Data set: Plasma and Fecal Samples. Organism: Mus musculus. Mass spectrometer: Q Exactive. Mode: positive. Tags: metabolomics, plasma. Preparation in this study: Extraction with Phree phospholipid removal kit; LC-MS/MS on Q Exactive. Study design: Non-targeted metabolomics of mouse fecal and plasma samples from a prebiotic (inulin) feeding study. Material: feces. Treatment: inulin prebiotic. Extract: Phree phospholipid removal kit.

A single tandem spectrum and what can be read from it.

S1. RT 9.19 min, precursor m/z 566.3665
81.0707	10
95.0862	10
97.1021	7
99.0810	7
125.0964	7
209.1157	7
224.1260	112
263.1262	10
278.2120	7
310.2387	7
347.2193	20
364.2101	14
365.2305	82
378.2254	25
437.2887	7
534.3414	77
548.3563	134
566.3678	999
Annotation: Precursor loses H2O to 548.3563, CH4O to 534.3414. Ion formula probably C26H57KNO9+. Another ion of the same compound would help confirm this. (p = 0.58)
